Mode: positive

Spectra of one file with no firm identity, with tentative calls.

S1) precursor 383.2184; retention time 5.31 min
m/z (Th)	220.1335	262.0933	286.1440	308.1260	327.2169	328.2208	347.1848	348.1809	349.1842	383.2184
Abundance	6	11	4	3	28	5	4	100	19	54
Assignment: Losses from the precursor: H2O + NH3 to 348.1809. Ranked ion formulas (unconfirmed): C20H35N2OS2+ (49% of fragment height). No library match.

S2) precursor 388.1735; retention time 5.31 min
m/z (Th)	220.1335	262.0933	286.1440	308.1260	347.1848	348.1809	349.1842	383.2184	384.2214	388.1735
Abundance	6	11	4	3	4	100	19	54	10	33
ann	C13H18NO2+	-	-	-	-	C19H26NO5+ loss of HNaO	-	-	-	C19H27NNaO6+ precursor
Assignment: Best ion formula, uncertain: C19H27NNaO6+. Another ion of the same compound would help confirm this. Confidence 0.72.

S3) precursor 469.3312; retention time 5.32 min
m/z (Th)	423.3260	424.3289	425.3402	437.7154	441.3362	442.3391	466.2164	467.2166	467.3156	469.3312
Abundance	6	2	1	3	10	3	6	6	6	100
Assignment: Composition C30H45O4+; not identified further. Possibly formed in the source.

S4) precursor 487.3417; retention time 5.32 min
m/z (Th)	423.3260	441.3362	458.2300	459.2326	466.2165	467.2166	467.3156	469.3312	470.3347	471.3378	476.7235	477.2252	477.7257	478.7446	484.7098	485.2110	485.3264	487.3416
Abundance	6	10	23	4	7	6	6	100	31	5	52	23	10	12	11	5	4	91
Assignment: Composition C30H47O5+; not identified further. Possibly formed in the source.

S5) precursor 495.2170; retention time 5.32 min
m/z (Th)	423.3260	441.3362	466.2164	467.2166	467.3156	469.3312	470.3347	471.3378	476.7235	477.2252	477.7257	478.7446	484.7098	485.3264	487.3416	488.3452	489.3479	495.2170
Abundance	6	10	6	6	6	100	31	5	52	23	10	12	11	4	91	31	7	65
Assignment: Composition C32H31O5+; not identified further. Possibly formed in the source. Some main peaks are unassigned, so the spectrum may be mixed.

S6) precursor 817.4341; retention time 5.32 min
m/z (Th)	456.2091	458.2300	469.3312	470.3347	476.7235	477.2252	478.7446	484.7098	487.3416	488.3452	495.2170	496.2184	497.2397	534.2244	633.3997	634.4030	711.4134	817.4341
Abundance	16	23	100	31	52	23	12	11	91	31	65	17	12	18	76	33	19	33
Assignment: Ion C42H66NaO14+, likely [M+Na]+ of C42H66O14; structure open.

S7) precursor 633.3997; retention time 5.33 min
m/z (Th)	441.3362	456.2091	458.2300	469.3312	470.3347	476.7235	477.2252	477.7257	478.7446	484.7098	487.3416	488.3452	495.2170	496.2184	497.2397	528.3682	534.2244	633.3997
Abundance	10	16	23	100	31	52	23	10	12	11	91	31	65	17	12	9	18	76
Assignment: Ion C36H57O9+, likely [M+H]+ of C36H56O9; structure open.

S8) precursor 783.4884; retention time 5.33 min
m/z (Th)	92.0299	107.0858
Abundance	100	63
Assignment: Composition C42H71O13+; not identified further. This scan alone may not settle the call. Some main peaks are unassigned, so the spectrum may be mixed.

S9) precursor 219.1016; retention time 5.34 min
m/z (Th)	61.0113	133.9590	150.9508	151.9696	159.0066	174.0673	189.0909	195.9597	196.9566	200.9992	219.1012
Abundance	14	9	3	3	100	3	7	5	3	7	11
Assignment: Best ion formula, uncertain: C13H15O3+. This spectrum alone may not be enough to confirm it. Some main peaks are unassigned, so the spectrum may be mixed.

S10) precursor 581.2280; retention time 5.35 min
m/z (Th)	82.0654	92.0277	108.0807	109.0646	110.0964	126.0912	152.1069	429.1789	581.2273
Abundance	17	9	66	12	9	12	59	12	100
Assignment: Ranked ion formulas (unconfirmed): C34H33N2O7+ (92% of fragment height). Top candidate: [M+H]+ of C34H32N2O7. Under C34H33N2O7+: peaks explained: 152.1069 C9H14NO+, 126.0912 C7H12NO+, 110.0964 C7H12N+, 109.0646 C7H9O+, 108.0807 C7H10N+, 82.0654 C5H8N+. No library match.

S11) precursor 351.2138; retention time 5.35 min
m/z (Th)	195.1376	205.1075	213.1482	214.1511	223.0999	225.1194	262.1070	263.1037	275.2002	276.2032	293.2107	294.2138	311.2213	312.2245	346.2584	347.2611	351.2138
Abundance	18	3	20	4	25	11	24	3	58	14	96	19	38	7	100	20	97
ann	C12H19O2+	-	C12H21O3+	-	-	-	-	-	C18H27O2+ loss of H5NaO3	-	C18H29O3+ loss of H3NaO2	-	C18H31O4+ loss of HNaO	-	-	-	C18H32NaO5+ precursor
Assignment: Best ion formula, uncertain: C18H32NaO5+. Another ion of the same compound would help confirm this. Confidence 0.87.

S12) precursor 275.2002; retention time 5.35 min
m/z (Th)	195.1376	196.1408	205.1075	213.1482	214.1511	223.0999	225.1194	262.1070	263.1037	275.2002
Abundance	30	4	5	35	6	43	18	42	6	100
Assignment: Best ion formula, uncertain: C18H27O2+. Some main peaks are unassigned, so the spectrum may be mixed.

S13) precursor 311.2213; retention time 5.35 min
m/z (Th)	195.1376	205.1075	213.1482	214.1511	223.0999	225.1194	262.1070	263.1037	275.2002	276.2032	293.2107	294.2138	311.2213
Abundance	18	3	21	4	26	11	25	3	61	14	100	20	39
ann	C12H19O2+	-	C12H21O3+ loss of C6H10O	-	-	-	-	-	C18H27O2+ loss of 2 H2O	-	C18H29O3+ loss of H2O	-	C18H31O4+ precursor
Assignment: Ion C18H31O4+, likely [M+H]+ of C18H30O4; structure open. Confidence 0.74.

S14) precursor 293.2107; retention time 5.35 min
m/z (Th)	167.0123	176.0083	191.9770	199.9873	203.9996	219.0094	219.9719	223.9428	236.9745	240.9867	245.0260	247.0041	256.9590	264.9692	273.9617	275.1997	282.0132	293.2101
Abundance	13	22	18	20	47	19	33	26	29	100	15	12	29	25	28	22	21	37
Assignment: Composition C18H29O3+; not identified further. This scan alone may not settle the call. Some main peaks are unassigned, so the spectrum may be mixed.

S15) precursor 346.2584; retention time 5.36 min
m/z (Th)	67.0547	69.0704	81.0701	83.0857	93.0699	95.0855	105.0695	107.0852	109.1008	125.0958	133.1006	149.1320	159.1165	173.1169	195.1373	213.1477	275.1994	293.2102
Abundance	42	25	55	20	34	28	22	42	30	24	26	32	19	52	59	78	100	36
ann	C5H7+	C5H9+	C6H9+	C6H11+	C7H9+	C7H11+	C8H9+	C8H11+	C8H13+	C8H13O+	C10H13+	C11H17+	C12H15+	C9H17O3+	-	C12H21O3+	-	C18H29O3+ loss of 2 H2O + NH3
Assignment: Ion C18H36NO5+, likely [M+NH4]+ of C18H32O5; structure open. Class: Fatty Acyls. Confidence 0.97.

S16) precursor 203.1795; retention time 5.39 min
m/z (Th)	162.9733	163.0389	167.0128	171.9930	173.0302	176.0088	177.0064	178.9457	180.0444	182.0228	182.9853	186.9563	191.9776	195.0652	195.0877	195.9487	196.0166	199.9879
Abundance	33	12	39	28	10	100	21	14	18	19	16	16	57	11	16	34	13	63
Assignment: Composition C15H23+; not identified further. Possibly formed in the source. Some main peaks are unassigned, so the spectrum may be mixed.

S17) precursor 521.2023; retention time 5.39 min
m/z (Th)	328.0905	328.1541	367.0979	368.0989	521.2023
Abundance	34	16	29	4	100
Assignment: Best ion formula, uncertain: C26H33O11+. This scan alone may not settle the call.

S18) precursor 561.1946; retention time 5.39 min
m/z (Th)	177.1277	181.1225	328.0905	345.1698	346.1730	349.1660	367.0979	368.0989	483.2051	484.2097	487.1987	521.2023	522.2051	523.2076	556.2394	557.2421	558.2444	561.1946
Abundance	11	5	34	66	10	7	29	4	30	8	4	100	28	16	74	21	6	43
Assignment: Composition C26H34NaO12+; not identified further. Another ion of the same compound would help confirm this.

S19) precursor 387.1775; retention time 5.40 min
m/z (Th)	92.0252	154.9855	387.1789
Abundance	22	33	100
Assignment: Composition C20H28NaO6+; not identified further. Another ion of the same compound would help confirm this.

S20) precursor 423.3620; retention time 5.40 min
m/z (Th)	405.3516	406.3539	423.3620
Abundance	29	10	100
ann	C30H45+ loss of H2O	-	C30H47O+ precursor
Assignment: Composition C30H47O+; not identified further. Confidence 0.93.

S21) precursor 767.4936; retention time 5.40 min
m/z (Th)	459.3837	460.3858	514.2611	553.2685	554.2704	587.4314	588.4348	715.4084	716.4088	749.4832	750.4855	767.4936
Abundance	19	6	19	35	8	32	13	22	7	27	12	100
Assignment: Losses from the precursor: H2O to 749.4832, C6H12O6 to 587.4314. No formula scored well. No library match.

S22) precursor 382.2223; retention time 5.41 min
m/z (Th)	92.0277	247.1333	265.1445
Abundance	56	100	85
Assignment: Ion C20H32NO6+, likely [M+NH4]+ of C20H28O6; structure open.

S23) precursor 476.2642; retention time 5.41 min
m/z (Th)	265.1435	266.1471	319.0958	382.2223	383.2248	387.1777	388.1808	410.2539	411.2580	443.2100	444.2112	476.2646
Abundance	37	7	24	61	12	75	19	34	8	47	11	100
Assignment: Best ion formula, uncertain: C26H38NO7+. This scan alone may not settle the call.

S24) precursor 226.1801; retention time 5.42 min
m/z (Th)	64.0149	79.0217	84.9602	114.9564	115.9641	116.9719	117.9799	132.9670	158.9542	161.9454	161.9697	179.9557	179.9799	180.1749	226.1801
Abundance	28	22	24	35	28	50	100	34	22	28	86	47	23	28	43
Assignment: Best ion formula, uncertain: C13H24NO2+. This scan alone may not settle the call. Some main peaks are unassigned, so the spectrum may be mixed.

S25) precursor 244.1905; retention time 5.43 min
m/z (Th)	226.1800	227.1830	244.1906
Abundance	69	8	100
ann	C13H24NO2+ loss of H2O	-	C13H26NO3+ precursor
Assignment: Ion C13H26NO3+, likely [M+H]+ of C13H25NO3; structure open. Confidence 0.97.
Possible structures for C13H25NO3 [M+H]+ (probability): CCCCCC(O)C=CCNCCCC(=O)O 8%; 10-oxo-10-(propylamino)decanoic acid, CCCNC(=O)CCCCCCCCC(=O)O 6%; CN(C)C(=O)CCCCCCCCCC(=O)O (in silico) 3%; none of these 83%
